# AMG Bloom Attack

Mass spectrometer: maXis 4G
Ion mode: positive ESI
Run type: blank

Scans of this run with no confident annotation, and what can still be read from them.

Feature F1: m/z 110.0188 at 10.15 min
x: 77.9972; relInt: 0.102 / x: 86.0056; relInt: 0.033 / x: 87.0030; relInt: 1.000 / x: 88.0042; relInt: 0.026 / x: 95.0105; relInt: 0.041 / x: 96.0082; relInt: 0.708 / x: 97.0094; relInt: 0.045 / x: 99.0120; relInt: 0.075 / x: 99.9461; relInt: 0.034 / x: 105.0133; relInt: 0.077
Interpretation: Likely magnesium adduct ion: MgC2H7O2Na+.

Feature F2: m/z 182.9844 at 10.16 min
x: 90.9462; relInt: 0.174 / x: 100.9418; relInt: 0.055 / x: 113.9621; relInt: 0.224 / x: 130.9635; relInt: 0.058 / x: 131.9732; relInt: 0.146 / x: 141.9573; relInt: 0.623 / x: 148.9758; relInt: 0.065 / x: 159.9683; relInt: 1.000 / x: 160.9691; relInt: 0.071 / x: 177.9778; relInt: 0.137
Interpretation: Likely inorganic or metal-containing ion.

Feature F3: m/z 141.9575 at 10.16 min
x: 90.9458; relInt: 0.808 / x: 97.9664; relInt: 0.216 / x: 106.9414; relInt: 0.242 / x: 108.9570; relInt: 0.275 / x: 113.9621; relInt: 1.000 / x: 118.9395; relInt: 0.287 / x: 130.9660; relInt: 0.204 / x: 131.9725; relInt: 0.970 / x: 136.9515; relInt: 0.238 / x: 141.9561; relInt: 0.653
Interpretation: Likely inorganic or metal-containing ion.

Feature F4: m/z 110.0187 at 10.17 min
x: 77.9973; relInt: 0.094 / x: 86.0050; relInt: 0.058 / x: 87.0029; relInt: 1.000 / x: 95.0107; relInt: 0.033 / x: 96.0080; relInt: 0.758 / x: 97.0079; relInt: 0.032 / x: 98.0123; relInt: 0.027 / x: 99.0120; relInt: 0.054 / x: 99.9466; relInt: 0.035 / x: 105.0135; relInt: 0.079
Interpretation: Likely magnesium adduct ion: MgC2H7O2Na+.

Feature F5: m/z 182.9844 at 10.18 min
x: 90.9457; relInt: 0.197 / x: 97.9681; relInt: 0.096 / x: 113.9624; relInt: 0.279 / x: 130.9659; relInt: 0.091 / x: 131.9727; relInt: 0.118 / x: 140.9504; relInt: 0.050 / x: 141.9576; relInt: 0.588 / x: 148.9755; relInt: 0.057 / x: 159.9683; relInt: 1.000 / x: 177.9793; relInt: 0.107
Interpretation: Likely inorganic or metal-containing ion.

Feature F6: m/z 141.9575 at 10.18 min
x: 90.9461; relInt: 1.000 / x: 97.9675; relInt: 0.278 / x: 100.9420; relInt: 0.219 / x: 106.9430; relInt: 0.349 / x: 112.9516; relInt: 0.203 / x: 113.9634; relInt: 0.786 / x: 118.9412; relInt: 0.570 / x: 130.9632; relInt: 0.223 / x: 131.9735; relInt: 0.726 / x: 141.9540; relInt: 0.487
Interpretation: Likely inorganic or metal-containing ion.

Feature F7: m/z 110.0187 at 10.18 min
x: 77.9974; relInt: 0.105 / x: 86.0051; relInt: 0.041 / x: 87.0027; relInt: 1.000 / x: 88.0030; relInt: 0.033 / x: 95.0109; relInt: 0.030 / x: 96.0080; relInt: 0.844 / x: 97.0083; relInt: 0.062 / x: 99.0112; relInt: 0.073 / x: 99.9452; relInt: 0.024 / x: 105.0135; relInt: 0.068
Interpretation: Likely magnesium adduct ion: MgC2H7O2Na+.

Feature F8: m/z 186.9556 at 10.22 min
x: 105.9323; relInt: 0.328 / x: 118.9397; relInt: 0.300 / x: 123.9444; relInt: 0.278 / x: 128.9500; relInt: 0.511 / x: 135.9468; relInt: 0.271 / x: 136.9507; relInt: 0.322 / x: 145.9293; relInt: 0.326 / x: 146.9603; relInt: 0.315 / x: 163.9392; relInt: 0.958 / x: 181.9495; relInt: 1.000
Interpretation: Likely inorganic or metal-containing ion.

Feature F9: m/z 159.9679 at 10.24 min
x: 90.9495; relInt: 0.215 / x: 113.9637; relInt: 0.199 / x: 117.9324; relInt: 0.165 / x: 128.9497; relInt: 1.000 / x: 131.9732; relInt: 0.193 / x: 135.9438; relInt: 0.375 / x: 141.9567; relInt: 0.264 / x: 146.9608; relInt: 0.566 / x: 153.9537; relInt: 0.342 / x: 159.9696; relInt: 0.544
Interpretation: Likely inorganic or metal-containing ion.

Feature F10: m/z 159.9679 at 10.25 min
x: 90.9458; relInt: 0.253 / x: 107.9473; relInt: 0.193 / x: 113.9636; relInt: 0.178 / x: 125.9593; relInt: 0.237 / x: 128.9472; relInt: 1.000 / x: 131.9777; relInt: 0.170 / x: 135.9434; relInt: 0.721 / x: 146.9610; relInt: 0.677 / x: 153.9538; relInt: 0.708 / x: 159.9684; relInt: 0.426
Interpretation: Likely inorganic or metal-containing ion.

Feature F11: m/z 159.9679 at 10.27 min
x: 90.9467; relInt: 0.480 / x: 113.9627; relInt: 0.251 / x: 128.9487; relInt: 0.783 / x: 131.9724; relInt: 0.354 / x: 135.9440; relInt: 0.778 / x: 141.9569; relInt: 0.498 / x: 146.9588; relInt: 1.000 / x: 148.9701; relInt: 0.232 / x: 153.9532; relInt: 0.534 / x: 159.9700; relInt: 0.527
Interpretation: Likely inorganic or metal-containing ion.

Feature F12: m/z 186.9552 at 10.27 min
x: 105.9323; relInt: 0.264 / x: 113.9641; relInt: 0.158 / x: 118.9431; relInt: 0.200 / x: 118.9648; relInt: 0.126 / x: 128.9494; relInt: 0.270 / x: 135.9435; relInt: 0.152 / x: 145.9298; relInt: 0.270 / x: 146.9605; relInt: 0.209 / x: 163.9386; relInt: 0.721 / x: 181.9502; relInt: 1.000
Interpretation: Likely inorganic or metal-containing ion.

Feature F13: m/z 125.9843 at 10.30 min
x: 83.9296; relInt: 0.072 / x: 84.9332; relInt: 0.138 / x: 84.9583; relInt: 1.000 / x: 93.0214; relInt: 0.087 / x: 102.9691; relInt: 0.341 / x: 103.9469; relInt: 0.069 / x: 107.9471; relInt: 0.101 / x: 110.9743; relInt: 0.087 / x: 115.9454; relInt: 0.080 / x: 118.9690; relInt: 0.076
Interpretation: Likely inorganic or metal-containing ion. This scan alone may not settle the call.

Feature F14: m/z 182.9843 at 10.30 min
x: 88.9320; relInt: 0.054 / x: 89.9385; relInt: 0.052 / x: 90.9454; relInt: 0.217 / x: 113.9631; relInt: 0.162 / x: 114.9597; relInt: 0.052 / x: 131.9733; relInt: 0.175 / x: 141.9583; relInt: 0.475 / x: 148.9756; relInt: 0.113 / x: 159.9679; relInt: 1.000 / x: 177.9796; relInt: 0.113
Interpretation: Likely inorganic or metal-containing ion.

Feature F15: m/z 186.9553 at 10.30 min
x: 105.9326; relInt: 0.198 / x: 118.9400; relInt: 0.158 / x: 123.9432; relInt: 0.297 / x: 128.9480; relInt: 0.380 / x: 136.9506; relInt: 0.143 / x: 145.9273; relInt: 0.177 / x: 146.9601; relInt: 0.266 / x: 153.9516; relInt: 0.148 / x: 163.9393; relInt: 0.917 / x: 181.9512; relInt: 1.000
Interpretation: Likely inorganic or metal-containing ion.

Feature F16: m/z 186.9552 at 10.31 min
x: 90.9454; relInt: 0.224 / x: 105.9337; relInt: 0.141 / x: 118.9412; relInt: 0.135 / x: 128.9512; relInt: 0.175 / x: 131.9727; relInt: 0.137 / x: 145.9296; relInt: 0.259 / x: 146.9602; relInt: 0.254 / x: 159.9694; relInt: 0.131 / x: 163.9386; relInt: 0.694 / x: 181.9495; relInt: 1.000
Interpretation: Likely inorganic or metal-containing ion.

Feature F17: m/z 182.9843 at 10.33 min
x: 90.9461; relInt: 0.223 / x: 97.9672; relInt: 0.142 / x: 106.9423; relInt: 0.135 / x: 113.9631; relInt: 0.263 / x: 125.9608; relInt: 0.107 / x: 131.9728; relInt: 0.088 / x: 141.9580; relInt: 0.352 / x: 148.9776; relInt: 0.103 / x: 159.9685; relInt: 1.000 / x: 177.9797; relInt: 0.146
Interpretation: Likely inorganic or metal-containing ion.

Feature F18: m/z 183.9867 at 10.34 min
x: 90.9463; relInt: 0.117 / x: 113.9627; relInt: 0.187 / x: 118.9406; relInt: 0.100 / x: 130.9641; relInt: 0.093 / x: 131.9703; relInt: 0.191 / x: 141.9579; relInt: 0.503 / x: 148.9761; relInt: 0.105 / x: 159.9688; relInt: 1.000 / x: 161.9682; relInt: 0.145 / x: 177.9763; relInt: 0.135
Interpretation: Likely inorganic or metal-containing ion.

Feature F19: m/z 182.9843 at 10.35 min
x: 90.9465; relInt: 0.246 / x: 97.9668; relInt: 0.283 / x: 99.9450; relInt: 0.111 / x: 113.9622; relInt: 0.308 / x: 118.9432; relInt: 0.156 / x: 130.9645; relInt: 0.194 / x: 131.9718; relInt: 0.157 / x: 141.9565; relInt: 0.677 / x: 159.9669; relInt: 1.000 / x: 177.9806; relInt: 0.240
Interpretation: Likely inorganic or metal-containing ion.

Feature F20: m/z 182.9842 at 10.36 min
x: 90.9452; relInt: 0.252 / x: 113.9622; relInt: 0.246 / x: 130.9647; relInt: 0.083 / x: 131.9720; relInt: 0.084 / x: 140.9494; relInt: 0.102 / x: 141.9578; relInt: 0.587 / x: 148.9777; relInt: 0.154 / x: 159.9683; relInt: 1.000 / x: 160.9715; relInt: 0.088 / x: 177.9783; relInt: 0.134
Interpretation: Likely inorganic or metal-containing ion.

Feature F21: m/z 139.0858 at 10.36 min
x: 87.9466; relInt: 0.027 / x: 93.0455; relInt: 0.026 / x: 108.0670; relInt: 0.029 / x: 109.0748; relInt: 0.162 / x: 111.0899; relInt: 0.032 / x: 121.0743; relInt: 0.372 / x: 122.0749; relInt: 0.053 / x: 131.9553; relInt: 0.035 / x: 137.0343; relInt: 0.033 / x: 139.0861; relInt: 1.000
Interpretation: Ion C7H11N2O+, likely [M+H]+ of C7H10N2O; structure open. This scan alone may not settle the call.
Ranked candidates for C7H10N2O [M+H]+: 2-(3-methylpyrazin-2-yl)ethanol, Cc1nccnc1CCO: 0.27 | 2-(6-methylpyrazin-2-yl)ethanol, Cc1cncc(CCO)n1: 0.19 | 2-(5-methylpyrazin-2-yl)ethanol, Cc1cnc(CCO)cn1: 0.04 | 3-(2-methyl-1H-imidazol-5-yl)prop-2-en-1-ol, Cc1ncc(C=CCO)[nH]1: 0.03 | something else: 0.47
Fragment ions: 109.0748 C6H9N2+ (loss of CH2O) | 111.0899 C6H11N2+ (loss of CO) | 121.0743 C7H9N2+ (loss of H2O) | 139.0861 precursor

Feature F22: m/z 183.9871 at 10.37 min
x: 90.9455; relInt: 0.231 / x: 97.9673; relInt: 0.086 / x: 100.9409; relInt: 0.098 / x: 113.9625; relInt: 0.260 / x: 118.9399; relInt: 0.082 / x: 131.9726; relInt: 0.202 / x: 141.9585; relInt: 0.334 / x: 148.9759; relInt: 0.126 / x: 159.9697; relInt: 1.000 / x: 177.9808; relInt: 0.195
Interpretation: Likely inorganic or metal-containing ion.

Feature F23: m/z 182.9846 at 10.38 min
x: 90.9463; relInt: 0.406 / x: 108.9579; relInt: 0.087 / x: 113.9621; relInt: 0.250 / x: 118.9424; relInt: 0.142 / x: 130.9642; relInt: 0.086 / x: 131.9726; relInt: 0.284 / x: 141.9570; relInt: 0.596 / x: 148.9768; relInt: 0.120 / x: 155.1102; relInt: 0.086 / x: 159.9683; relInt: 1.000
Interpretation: Likely inorganic or metal-containing ion.

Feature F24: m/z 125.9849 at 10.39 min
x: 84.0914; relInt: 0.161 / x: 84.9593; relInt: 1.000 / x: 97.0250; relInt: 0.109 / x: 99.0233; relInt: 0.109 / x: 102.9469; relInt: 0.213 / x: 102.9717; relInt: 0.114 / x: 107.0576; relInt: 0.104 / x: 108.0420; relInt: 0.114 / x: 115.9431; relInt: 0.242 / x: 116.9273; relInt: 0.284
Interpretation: Likely inorganic or metal-containing ion.

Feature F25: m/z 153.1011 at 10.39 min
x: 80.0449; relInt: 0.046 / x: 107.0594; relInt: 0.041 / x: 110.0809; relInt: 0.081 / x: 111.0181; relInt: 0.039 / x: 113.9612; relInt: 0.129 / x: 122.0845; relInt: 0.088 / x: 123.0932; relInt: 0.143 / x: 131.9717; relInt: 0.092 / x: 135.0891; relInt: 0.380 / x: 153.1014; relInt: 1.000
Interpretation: Losses from the precursor: H2O to 135.0891, C2H6O to 107.0594. Low-mass fragments fit 107.0594 C6H7N2+.

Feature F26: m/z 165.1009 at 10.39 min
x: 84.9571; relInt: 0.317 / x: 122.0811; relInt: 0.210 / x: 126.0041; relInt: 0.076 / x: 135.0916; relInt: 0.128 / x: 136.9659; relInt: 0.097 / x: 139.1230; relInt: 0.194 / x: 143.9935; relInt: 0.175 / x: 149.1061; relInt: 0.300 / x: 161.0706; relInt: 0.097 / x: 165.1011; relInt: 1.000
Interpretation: Low-mass fragments fit 149.1061 C9H13N2+.

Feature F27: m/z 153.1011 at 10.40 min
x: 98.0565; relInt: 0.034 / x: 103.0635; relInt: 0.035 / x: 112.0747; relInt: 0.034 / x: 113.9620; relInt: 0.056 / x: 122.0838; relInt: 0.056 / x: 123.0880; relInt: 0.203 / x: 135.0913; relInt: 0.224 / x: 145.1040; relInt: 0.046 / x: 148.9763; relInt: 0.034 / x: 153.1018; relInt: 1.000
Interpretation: Low-mass fragments fit 112.0747 C6H10NO+.

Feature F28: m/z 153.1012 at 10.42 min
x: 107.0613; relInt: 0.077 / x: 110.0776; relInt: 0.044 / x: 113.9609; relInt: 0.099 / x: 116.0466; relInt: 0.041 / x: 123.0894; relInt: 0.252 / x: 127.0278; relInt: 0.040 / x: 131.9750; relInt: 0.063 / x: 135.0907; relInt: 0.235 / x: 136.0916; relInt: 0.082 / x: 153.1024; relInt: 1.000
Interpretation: The ion is C8H13N2O+. This scan alone may not settle the call.

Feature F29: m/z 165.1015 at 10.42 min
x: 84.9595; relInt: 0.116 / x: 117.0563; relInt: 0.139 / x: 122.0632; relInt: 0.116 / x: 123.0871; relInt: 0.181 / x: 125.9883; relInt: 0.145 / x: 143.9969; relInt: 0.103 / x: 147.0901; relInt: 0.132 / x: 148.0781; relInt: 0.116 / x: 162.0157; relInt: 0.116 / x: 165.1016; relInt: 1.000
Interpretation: Ion formula probably C9H13N2O+. This scan alone may not settle the call.

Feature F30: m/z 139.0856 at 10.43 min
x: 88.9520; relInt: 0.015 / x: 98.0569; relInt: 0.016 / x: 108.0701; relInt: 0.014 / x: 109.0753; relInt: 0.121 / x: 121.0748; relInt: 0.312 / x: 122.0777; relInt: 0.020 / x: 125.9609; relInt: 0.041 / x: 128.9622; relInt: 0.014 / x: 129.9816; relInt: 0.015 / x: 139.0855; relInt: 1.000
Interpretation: Ion C7H11N2O+, likely [M+H]+ of C7H10N2O; structure open. This scan alone may not settle the call.
Fragment ions: 109.0753 C6H9N2+ (loss of CH2O) | 121.0748 C7H9N2+ (loss of H2O) | 139.0855 precursor
